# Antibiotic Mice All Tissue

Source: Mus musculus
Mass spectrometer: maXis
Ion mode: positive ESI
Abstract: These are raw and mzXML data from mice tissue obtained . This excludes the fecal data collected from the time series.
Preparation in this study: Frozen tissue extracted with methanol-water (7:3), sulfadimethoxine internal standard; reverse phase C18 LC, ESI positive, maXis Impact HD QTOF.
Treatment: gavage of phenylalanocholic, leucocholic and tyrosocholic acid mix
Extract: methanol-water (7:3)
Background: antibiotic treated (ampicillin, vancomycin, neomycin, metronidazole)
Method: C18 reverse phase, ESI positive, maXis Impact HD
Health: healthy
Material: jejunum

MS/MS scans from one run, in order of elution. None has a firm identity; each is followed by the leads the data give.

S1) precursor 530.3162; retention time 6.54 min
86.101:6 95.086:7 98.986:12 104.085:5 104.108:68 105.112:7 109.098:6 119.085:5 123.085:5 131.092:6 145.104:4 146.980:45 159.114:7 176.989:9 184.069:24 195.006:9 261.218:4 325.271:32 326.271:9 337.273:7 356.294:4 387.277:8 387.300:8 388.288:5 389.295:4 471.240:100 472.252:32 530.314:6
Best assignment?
Tentative composition C25H50NNaO7P+. Another ion of the same compound would help confirm this. Estimated probability 0.63.
Fragment ions: 95.086 = C7H11+; 104.108 = C5H14NO+; 388.288 = C24H38NO3+

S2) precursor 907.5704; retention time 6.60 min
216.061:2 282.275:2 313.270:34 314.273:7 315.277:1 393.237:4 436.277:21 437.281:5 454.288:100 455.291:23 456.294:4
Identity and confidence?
Tentatively the lipid PE O-16:0 (C21H44NO7P, [2M+H]+). Another ion of the same compound would help confirm this. Estimated probability 0.55.

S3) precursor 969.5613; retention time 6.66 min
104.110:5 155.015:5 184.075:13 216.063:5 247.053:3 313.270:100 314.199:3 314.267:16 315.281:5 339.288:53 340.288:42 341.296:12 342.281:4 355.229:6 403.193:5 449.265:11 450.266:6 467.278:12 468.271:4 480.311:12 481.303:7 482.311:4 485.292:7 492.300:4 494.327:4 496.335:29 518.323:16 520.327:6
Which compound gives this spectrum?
Tentatively the lipid LPG 16:0 (C22H45O9P, [2M+H]+). Another ion of the same compound would help confirm this. Estimated probability 0.52.
Fragment ions: 313.270 = C19H37O3+; 339.288 = C21H39O3+

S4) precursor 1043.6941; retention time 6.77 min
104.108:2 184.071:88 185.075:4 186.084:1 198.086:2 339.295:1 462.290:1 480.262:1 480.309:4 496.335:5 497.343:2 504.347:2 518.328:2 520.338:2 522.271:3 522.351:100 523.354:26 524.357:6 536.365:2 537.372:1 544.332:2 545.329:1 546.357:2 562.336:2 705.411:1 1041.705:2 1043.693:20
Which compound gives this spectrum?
Composition C52H105N2O14P2+; not identified further. Much of the strong signal is not assigned to this ion.

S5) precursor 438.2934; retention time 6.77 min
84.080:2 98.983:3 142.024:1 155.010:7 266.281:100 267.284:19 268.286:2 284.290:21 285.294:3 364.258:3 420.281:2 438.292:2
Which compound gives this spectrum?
Composition C21H45NO6P+; not identified further.

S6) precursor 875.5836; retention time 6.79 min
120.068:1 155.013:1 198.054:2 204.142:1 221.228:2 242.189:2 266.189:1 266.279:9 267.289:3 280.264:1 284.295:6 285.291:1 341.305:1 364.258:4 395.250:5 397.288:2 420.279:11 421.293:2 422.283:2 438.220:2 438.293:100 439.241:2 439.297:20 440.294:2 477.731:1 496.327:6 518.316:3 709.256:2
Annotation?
Tentative composition C42H89N2O12P2+. Another ion of the same compound would help confirm this. Estimated probability 0.60.
Fragment ions: 284.295 = C18H38NO+

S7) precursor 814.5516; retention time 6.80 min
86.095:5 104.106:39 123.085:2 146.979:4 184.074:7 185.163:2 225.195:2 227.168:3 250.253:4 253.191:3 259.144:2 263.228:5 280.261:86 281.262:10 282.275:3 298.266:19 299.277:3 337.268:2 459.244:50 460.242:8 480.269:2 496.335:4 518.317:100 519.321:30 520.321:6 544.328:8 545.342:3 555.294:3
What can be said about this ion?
Tentative composition C44H81NO10P+. A better scan would help confirm this. Estimated probability 0.74.
Fragment ions: 86.095 = C5H12N+; 104.106 = C5H14NO+; 250.253 = C17H32N+; 280.261 = C18H34NO+; 460.242 = C22H39NO7P+; 544.328 = C24H51NO10P+

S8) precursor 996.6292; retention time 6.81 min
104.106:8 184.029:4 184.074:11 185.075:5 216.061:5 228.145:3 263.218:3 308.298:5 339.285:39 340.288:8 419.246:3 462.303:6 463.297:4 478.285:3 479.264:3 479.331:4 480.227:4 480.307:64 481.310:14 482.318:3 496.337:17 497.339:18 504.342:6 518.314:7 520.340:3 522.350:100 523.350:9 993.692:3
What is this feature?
Tentative composition C48H97NNaO14P2+. Another ion of the same compound would help confirm this. Estimated probability 0.82.
Fragment ions: 104.106 = C5H14NO+; 308.298 = C20H38NO+; 339.285 = C19H40NaO3+
